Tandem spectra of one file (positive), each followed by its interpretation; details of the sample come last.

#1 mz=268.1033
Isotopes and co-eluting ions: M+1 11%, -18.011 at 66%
136.062 100 C5H6N5+
268.104 5 C10H14N5O4+ (precursor)
Result: Best ion formula, uncertain: C10H14N5O4+. Estimated probability 0.80. tR 1201 s. Energy setting: 30.
Possible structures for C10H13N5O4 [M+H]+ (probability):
- 2-(hydroxymethyl)-5-(2-imino-1H-purin-9-yl)oxolane-3,4-diol, N=c1nc2c(c[nH]1)ncn2C1OC(CO)C(O)C1O, p=0.11
- Adenosine, Nc1ncnc2c1ncn2C1OC(CO)C(O)C1O, p=0.05
- 2-(6-aminopurin-9-yl)oxane-3,4,5-triol, Nc1ncnc2c1ncn2C1OCC(O)C(O)C1O, p=0.03
- 2-(6-aminopurin-9-yl)-5-methoxyoxolane-3,4-diol, COC1OC(n2cnc3c(N)ncnc32)C(O)C1O, p=0.03
- other, p=0.78

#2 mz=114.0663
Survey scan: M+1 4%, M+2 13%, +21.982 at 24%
69.070 1
70.066 1
72.045 2 C3H6NO+ (loss of CH2N2)
72.081 1
79.055 1
86.060 3
86.072 13 C3H8N3+ (loss of CO)
96.081 2
97.077 1
104.082 2
114.066 100 C4H8N3O+ (precursor)
Result: [M+H]+ of C4H7N3O; a weak lead is Creatinine, CN1CC(=O)NC1=N or something close to it. Class: Carboxylic acids and derivatives. Estimated probability 0.54. tR 1202 s. Energy setting: 30.
Possible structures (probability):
- Creatinine, CN1CC(=O)NC1=N as [M+H]+, p=0.38
- Creatine, CN(CC(=O)O)C(=N)N as [M+H-H2O]+, p=0.07
- other, p=0.55

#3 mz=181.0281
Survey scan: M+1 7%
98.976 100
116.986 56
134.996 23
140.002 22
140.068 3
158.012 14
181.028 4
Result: Reads as calcium adduct ion (CaC6H9N2O2+). Estimated probability 0.89. tR 1203 s. Energy setting: 30.

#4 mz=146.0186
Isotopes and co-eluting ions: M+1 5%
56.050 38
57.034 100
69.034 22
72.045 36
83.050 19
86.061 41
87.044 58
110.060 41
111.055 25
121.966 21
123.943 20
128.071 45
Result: Unassigned. tR 1203 s. Energy setting: 30.

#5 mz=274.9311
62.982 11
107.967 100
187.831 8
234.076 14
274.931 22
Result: Likely inorganic or metal-containing ion. This scan alone may not settle the call. Estimated probability 0.78. tR 1203 s. Energy setting: 30.

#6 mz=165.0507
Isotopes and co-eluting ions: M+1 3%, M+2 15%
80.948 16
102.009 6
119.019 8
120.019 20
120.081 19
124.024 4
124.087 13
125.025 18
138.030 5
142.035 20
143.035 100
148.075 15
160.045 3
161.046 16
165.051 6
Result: Reads as magnesium adduct ion (MgC6H9N2O2+). This scan alone may not settle the call. Estimated probability 0.92. tR 1204 s. Energy setting: 30.

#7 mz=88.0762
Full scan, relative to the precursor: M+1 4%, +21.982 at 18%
53.039 2 C4H5+ (loss of H2O + NH3)
59.050 7 C3H7O+ (loss of CH3N)
60.045 2
70.066 49 C4H8N+ (loss of H2O)
71.050 9 C4H7O+ (loss of NH3)
88.076 100 C4H10NO+ (precursor)
Result: C4H10NO+; most likely C4H9NO as [M+H]+. No structure assigned. Estimated probability 0.86. tR 1205 s. Energy setting: 30.
Possible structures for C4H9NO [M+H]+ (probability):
- 3-aminobut-3-en-2-ol, C=C(N)C(C)O, p=0.12
- 1-aminobut-3-en-1-ol, C=CCC(N)O, p=0.04
- 2-methylazetidin-2-ol, CC1(O)CCN1, p=0.04
- other, p=0.80

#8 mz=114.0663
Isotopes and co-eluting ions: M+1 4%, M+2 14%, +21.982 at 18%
60.977 1
69.070 1
72.045 2 C3H6NO+ (loss of CH2N2)
72.081 1
79.055 1
86.072 13 C3H8N3+ (loss of CO)
96.081 2
97.077 1
104.082 1
114.066 100 C4H8N3O+ (precursor)
Result: [M+H]+ of C4H7N3O; a weak lead is Creatinine, CN1CC(=O)NC1=N or something close to it. Class: Carboxylic acids and derivatives. Estimated probability 0.54. tR 1206 s. Energy setting: 30.
Possible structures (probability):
- Creatinine, CN1CC(=O)NC1=N as [M+H]+, p=0.38
- Creatine, CN(CC(=O)O)C(=N)N as [M+H-H2O]+, p=0.07
- other, p=0.55

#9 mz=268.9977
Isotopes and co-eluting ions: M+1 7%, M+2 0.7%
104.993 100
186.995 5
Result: Reads as salt cluster ion (C6H9O6Na4+). Estimated probability 0.97. tR 1206 s. Energy setting: 30.

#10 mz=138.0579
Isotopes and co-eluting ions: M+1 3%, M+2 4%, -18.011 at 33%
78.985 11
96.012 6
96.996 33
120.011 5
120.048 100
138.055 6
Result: Mass differences fit H2O to 120.048, C3H9N to 78.985. tR 1206 s. Energy setting: 30.

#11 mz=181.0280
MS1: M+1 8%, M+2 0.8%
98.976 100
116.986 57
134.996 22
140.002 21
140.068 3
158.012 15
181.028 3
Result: Reads as calcium adduct ion (CaC6H9N2O2+). Estimated probability 0.89. tR 1206 s. Energy setting: 30.

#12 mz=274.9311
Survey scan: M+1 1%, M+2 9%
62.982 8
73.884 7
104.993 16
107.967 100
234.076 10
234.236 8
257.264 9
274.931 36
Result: Likely inorganic or metal-containing ion. This scan alone may not settle the call. Estimated probability 0.78. tR 1207 s. Energy setting: 30.

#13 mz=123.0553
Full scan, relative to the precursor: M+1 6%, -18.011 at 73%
80.050 14 C5H6N+ (loss of HNCO)
96.045 4 C5H6NO+ (loss of HCN)
106.029 1 C6H4NO+ (loss of NH3)
123.055 100 C6H7N2O+ (precursor)
Result: [M+H]+ of C6H6N2O, probably Nicotinamide, NC(=O)c1cccnc1. Estimated probability 0.73. tR 1207 s. Energy setting: 30.
Possible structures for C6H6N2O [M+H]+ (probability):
- Nicotinamide, NC(=O)c1cccnc1, p=0.73
- other, p=0.27

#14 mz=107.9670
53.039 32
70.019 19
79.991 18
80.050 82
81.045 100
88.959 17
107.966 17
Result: Unknown. tR 1207 s. Energy setting: 30.

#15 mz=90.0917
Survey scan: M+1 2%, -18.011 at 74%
70.066 8
72.081 100 C4H10N+ (loss of H2O)
90.092 53 C4H12NO+ (precursor)
Result: C4H12NO+; most likely C4H11NO as [M+H]+. No structure assigned. Estimated probability 0.82. tR 1207 s. Energy setting: 30.
Possible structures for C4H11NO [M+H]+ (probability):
- Dimethylethanolamine, CN(C)CCO, p=0.48
- 2-(ethylamino)ethanol, CCNCCO, p=0.04
- other, p=0.48

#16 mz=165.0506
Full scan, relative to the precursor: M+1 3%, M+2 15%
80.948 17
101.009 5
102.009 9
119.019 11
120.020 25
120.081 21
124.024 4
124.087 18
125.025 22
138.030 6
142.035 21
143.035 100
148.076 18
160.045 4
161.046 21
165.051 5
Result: Reads as magnesium adduct ion (MgC6H9N2O2+). This scan alone may not settle the call. Estimated probability 0.92. tR 1208 s. Energy setting: 30.

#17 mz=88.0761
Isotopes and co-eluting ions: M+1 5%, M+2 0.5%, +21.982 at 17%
53.039 4 C4H5+ (loss of H2O + NH3)
58.066 2 C3H8N+ (loss of CH2O)
59.050 5 C3H7O+ (loss of CH3N)
60.045 2 C2H6NO+ (loss of C2H4)
70.066 43 C4H8N+ (loss of H2O)
71.050 6 C4H7O+ (loss of NH3)
88.076 100 C4H10NO+ (precursor)
Result: C4H10NO+; most likely C4H9NO as [M+H]+. No structure assigned. Estimated probability 0.86. tR 1209 s. Energy setting: 30.
Possible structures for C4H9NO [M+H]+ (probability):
- 3-aminobut-3-en-2-ol, C=C(N)C(C)O, p=0.12
- 1-aminobut-3-en-1-ol, C=CCC(N)O, p=0.04
- 2-methylazetidin-2-ol, CC1(O)CCN1, p=0.04
- other, p=0.80

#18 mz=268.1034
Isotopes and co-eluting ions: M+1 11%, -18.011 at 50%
136.062 100 C5H6N5+
268.103 6 C10H14N5O4+ (precursor)
Result: Best ion formula, uncertain: C10H14N5O4+. Estimated probability 0.90. tR 1209 s. Energy setting: 30.
Possible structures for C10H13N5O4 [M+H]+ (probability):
- 2-(hydroxymethyl)-5-(2-imino-1H-purin-9-yl)oxolane-3,4-diol, N=c1nc2c(c[nH]1)ncn2C1OC(CO)C(O)C1O, p=0.08
- Adenosine, Nc1ncnc2c1ncn2C1OC(CO)C(O)C1O, p=0.06
- 2-(6-aminopurin-9-yl)-5-methoxyoxolane-3,4-diol, COC1OC(n2cnc3c(N)ncnc32)C(O)C1O, p=0.04
- other, p=0.82

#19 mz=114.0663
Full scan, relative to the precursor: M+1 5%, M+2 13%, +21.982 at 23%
54.034 1 C3H4N+ (loss of CH4N2O)
69.070 1
72.045 2 C3H6NO+ (loss of CH2N2)
72.081 1
73.004 1
79.055 1
86.060 2
86.072 14 C3H8N3+ (loss of CO)
92.871 1
96.081 1
104.082 1
114.066 100 C4H8N3O+ (precursor)
Result: [M+H]+ of C4H7N3O; a weak lead is Creatinine, CN1CC(=O)NC1=N or something close to it. Class: Carboxylic acids and derivatives. Estimated probability 0.53. tR 1209 s. Energy setting: 30.
Possible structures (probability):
- Creatinine, CN1CC(=O)NC1=N as [M+H]+, p=0.37
- Creatine, CN(CC(=O)O)C(=N)N as [M+H-H2O]+, p=0.07
- other, p=0.56

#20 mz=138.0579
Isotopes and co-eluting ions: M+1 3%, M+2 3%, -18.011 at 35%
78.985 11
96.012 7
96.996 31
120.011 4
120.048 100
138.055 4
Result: Mass differences fit H2O to 120.048, C3H9N to 78.985. tR 1210 s. Energy setting: 30.

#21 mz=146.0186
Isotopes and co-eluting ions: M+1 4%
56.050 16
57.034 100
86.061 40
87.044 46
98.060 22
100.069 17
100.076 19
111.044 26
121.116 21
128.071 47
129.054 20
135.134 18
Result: No annotation. tR 1210 s. Energy setting: 30.

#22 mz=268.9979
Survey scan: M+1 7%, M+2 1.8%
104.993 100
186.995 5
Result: Reads as salt cluster ion (C6H9O6Na4+). Estimated probability 0.97. tR 1210 s. Energy setting: 30.

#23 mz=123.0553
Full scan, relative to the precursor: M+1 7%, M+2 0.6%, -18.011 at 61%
78.034 1 C5H4N+ (loss of CH3NO)
80.050 13 C5H6N+ (loss of HNCO)
96.045 4 C5H6NO+ (loss of HCN)
106.029 1 C6H4NO+ (loss of NH3)
123.055 100 C6H7N2O+ (precursor)
Result: Tentatively Nicotinamide, NC(=O)c1cccnc1 (C6H6N2O, [M+H]+). Class: Pyridines and derivatives. Estimated probability 0.65. tR 1211 s. Energy setting: 30.
Possible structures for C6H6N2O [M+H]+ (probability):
- Nicotinamide, NC(=O)c1cccnc1, p=0.65
- other, p=0.35

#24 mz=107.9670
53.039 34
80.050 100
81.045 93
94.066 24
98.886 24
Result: No confident match or formula. tR 1211 s. Energy setting: 30.

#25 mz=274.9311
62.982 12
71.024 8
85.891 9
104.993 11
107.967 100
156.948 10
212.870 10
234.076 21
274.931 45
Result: Likely inorganic or metal-containing ion. This scan alone may not settle the call. Estimated probability 0.78. tR 1211 s. Energy setting: 30.

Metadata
Species: Mus musculus
Mass spectrometer: Thermo Q Exactive HF-X Orbitrap
Sample metadata: material: Liver; treatment: fed (control); method: HILIC positive mode; genotype: wild type; extract: acetonitrile/methanol/water 4/4/2
Title: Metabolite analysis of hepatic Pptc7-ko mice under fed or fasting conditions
